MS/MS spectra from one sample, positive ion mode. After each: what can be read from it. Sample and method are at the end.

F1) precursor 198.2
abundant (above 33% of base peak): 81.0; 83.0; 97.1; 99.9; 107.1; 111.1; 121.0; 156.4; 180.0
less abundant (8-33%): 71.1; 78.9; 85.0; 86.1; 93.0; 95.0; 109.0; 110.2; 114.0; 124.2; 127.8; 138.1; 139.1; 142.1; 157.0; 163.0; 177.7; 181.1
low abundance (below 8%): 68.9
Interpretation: Tentative composition C12H24NO+. This spectrum alone may not be enough to confirm it. It comes off at 2388 s. Collision energy 35.

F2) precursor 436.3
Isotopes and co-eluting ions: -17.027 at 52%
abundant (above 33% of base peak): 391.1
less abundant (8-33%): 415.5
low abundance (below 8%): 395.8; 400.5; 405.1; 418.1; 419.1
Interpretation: Tentative composition C26H46NO4+. This spectrum alone may not be enough to confirm it. It comes off at 2388 s. Collision energy 35.

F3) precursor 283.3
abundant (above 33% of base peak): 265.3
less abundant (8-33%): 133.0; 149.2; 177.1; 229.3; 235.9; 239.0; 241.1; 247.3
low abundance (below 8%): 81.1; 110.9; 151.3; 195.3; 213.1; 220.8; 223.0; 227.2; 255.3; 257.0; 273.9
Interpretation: Tentative composition C18H35O2+. This spectrum alone may not be enough to confirm it. It comes off at 2396 s. Collision energy 35.

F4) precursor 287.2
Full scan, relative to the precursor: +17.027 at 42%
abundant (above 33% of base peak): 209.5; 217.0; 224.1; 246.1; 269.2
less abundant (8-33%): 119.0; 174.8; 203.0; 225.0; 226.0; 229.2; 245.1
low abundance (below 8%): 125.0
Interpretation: Tentative composition C16H31O4+. This spectrum alone may not be enough to confirm it. It comes off at 2425 s. Collision energy 35.

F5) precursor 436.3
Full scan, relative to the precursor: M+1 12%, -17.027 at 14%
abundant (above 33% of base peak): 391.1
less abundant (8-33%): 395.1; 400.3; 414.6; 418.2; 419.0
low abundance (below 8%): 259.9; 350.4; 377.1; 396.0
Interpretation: Tentative composition C26H46NO4+. This spectrum alone may not be enough to confirm it. It comes off at 2441 s. Collision energy 35.

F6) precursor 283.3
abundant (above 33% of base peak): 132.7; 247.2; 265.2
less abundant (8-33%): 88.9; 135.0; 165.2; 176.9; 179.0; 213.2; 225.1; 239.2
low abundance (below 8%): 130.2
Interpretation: Tentative composition C18H35O2+. This spectrum alone may not be enough to confirm it. It comes off at 2449 s. Collision energy 35.

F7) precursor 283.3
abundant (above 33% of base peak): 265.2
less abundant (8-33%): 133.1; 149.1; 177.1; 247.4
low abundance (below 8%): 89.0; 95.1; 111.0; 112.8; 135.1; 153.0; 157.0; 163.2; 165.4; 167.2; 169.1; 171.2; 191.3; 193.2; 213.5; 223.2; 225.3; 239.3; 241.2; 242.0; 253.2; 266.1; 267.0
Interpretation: Tentative composition C18H35O2+. This spectrum alone may not be enough to confirm it. It comes off at 2451 s. Collision energy 35.

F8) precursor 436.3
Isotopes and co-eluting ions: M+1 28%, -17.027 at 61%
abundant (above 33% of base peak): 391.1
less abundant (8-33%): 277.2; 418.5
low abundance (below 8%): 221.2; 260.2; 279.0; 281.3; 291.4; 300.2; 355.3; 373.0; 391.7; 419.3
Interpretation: Tentative composition C26H46NO4+. This spectrum alone may not be enough to confirm it. It comes off at 2470 s. Collision energy 35.

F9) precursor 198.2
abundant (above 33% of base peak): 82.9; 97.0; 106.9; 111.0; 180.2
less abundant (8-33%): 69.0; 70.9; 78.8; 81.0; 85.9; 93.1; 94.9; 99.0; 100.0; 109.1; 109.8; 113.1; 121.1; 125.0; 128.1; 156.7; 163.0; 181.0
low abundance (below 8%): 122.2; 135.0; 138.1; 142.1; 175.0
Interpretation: Tentative composition C12H24NO+. This spectrum alone may not be enough to confirm it. It comes off at 2487 s. Collision energy 35.

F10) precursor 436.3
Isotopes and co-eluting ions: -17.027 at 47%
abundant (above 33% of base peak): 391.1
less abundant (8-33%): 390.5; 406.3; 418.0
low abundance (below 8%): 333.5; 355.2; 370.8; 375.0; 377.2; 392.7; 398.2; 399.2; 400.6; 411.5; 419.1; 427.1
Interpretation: Tentative composition C26H46NO4+. This spectrum alone may not be enough to confirm it. It comes off at 2492 s. Collision energy 35.

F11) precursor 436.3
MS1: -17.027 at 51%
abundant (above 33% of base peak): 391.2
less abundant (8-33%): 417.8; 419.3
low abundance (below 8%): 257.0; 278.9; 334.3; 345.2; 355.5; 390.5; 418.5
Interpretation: Tentative composition C26H46NO4+. This spectrum alone may not be enough to confirm it. It comes off at 2495 s. Collision energy 35.

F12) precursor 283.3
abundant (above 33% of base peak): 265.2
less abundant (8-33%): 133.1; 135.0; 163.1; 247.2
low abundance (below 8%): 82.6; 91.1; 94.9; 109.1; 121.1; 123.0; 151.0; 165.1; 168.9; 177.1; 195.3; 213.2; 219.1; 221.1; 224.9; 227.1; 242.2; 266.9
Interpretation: Tentative composition C18H35O2+. This spectrum alone may not be enough to confirm it. It comes off at 2504 s. Collision energy 35.

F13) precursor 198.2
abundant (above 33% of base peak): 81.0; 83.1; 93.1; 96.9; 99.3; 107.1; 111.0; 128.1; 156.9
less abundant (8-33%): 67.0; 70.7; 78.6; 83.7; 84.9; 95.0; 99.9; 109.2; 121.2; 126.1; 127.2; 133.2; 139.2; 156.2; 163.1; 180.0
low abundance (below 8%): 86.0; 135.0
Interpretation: Tentative composition C12H24NO+. This spectrum alone may not be enough to confirm it. It comes off at 2516 s. Collision energy 35.

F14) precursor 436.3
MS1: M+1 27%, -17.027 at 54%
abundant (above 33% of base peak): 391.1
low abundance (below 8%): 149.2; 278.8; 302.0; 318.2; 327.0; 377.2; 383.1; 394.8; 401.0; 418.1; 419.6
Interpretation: Tentative composition C26H46NO4+. This spectrum alone may not be enough to confirm it. It comes off at 2528 s. Collision energy 35.

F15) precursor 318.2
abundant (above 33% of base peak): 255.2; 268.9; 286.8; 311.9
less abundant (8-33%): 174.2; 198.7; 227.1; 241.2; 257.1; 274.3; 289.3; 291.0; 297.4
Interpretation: Tentative composition C15H28NO6+. This spectrum alone may not be enough to confirm it. It comes off at 2536 s. Collision energy 35.

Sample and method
Acquired on: LTQ-FT (Thermo Fisher Scientific)
Run details: blank or medium control
Project: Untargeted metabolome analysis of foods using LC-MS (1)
